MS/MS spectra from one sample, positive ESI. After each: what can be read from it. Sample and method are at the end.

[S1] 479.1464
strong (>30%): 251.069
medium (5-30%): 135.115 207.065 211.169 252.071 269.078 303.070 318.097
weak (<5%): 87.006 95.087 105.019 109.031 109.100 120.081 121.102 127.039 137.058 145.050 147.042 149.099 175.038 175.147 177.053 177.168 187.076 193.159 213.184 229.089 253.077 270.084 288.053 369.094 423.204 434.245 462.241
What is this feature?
Composition C28H24NaO6+; not identified further. This scan alone may not settle the call. Retention 2.6 min.

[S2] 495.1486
strong (>30%): 175.037 [C8H8NaO3+] 207.066 [C11H11O4+]
medium (5-30%): 119.049 [C8H7O+] 127.039 [C6H7O3+] 147.044 [C9H7O2+] 176.042 179.068 [C8H12NaO3+] 181.048 208.068 251.067 [C14H12NaO3+] 265.084 [C15H14NaO3+] 267.099 [C15H16NaO3+] 351.106 [C17H19O8+ loss of C4H9NaO4] 369.117 [C17H21O9+ loss of C4H7NaO3] 373.091 [C19H17O8+ loss of C2H11NaO4] 475.123 493.266 495.149 [C21H28NaO12+ precursor]
weak (<5%): 121.099 145.049 177.056 193.048 206.082 227.166 229.087 249.062 328.055 334.094 343.086 [C11H19O12+ loss of C10H9Na] 383.122 397.093 409.110 [C17H22NaO10+ loss of C4H6O2] 427.102 439.103 493.139 493.186
What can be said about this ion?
Ion formula probably C21H28NaO12+. This scan alone may not settle the call. Retention 2.5 min.
Candidates for C21H28O12 [M+Na]+, with the chance of each: COc1cc(C=CC(=O)OCC2OC(OC(C)(C)C(=O)O)C(O)C(O)C2O)cc(OC)c1O, p=0.20; none of these, p=0.80

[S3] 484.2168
strong (>30%): 259.097 484.217 [C22H31N5NaO6+ precursor]
medium (5-30%): 229.085 [C14H13O3+] 289.145 [C20H19NO+•] 456.216
weak (<5%): 85.029 121.065 121.104 133.028 [C8H5O2+] 135.044 [C8H7O2+] 137.060 [C8H9O2+] 145.104 147.044 149.022 160.077 175.040 [C10H7O3+] 177.057 189.054 [C11H9O3+] 196.057 205.048 [C10H6N4Na+] 207.068 217.049 219.178 227.067 [C12H12NaO3+] 229.049 [C13H9O4+] 260.101 293.156 307.157 325.103 337.100 357.151 385.187 [C20H25N4O4+ loss of C2H6NNaO2] 481.136 481.195 482.127 482.264
What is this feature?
Likely formula C22H31N5O6 ([M+Na]+, ion C22H31N5NaO6+). This ion alone may not settle the call. Retention 2.5 min.

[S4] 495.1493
strong (>30%): 207.066 [C11H11O4+] 265.084 [C15H14NaO3+] 495.147 [C21H28NaO12+ precursor]
medium (5-30%): 119.049 [C8H7O+] 127.040 [C6H7O3+] 147.046 175.038 [C10H7O3+] 181.047 [C7H10NaO4+] 208.069 249.060 [C9H13O8+] 251.071 [C16H11O3+] 267.094 351.106 [C15H20NaO8+ loss of C6H8O4] 369.121 391.105 409.111 493.262
weak (<5%): 85.028 109.102 121.063 [C6H10NaO+] 121.099 123.079 176.040 179.058 252.074 268.100 271.096 299.257 325.089 [C13H18NaO8+ loss of C8H10O4] 343.095 370.116 373.109 392.102 410.112 433.226 493.187
Which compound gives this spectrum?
[M+Na]+ of C21H28O12; a weak lead is COc1cc(C=CC(=O)OCC2OC(OC(C)(C)C(=O)O)C(O)C(O)C2O)cc(OC)c1O or something close to it. Retention 2.5 min.
Candidates for C21H28O12 [M+Na]+, with the chance of each: COc1cc(C=CC(=O)OCC2OC(OC(C)(C)C(=O)O)C(O)C(O)C2O)cc(OC)c1O, p=0.53; none of these, p=0.47

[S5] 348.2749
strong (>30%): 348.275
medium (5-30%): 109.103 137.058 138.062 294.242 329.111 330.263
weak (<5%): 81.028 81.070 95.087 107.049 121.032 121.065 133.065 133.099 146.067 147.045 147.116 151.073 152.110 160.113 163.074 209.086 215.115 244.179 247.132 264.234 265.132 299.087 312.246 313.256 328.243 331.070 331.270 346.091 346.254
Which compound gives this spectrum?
Ion formula probably C18H38NO5+. Retention 2.5 min.

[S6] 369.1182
strong (>30%): 175.039 [C10H7O3+ loss of C7H14O6] 207.066 [C11H11O4+ loss of C6H10O5]
medium (5-30%): 119.048 [C8H7O+] 147.045 167.068 176.041 208.070 351.105 369.114 [C17H21O9+ precursor]
weak (<5%): 127.042 134.030 142.086 145.029 148.047 151.074 157.042 162.064 164.043 175.110 179.068 189.056 191.042 192.043 199.075 205.085 209.124 209.154 245.080 321.119 325.103 341.147 345.116 352.113 353.157 365.360 367.126
Identity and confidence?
[M+H-H2O]+ of C17H22O10; a weak lead is Sinapoylhexoside, COc1cc(C=CC(=O)OC2OC(CO)C(O)C(O)C2O)cc(OC)c1O or something close to it. Likely class: Cinnamic acids and derivatives. This scan alone may not settle the call. Retention 2.6 min.
Candidates for C17H22O10 [M+H-H2O]+, with the chance of each: COc1cc(C=CC(=O)OCC(O)C(O)C(O)C(O)C=O)cc(OC)c1O, p=0.15; COc1cc(C=CC(=O)OCC2OC(O)C(O)C(O)C2O)cc(OC)c1O, p=0.09; Sinapoylhexoside, COc1cc(C=CC(=O)OC2OC(CO)C(O)C(O)C2O)cc(OC)c1O, p=0.09; none of these, p=0.67

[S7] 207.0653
strong (>30%): 119.049 [C8H7O+ loss of C3H4O3] 147.044 [C9H7O2+ coumaroyl acylium] 175.039 [C10H7O3+ loss of CH4O] 207.065 [C11H11O4+ precursor]
medium (5-30%): 91.054 [C7H7+ benzyl/tropylium] 136.052 [C8H8O2+•] 148.052 [C9H8O2+•] 149.024 164.046 [C9H8O3+•] 176.042
weak (<5%): 97.027 104.012 120.051 128.007 135.047 150.054 151.076 [C9H11O2+ loss of C2O2] 153.092 157.042 161.139 162.105 163.080 173.037 174.032 175.009 177.059 179.060 179.075 188.113 188.147 189.094 189.133 191.136 192.045 194.087 196.032
What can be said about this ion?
Likely Sinapic acid, COc1cc(C=CC(=O)O)cc(OC)c1O (C11H12O5, [M+H-H2O]+). Likely class: Cinnamic acids and derivatives. Retention 2.5 min.
Candidates for C11H12O5 [M+H-H2O]+, with the chance of each: Sinapic acid, COc1cc(C=CC(=O)O)cc(OC)c1O, p=0.79; none of these, p=0.21

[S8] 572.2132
strong (>30%): 234.113 [C13H16NO3+] 572.213 [C29H34NO11+ precursor]
medium (5-30%): 81.031 175.061 186.091 [C12H12NO+] 189.076 [C8H13O5+] 190.086 [C11H12NO2+] 204.102 [C12H14NO2+] 207.066 [C11H11O4+] 235.114 243.173 345.241 346.250 349.142 [C22H21O4+] 366.149 396.168
weak (<5%): 125.058 147.045 162.093 173.081 175.041 177.055 [C10H9O3+] 183.101 191.089 216.104 219.102 [C13H15O3+] 248.054 327.159 369.116 397.173
Identity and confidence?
Ion formula probably C29H34NO11+. Retention 2.5 min.

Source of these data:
Organism: Citrus sinensis
Acquired on: maXis 4G
Study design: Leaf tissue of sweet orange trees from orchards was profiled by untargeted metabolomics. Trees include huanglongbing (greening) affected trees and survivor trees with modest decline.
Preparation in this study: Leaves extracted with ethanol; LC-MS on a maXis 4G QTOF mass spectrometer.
Material: leaf
Extract: ethanol
Method: maXis 4G LC-MS
Data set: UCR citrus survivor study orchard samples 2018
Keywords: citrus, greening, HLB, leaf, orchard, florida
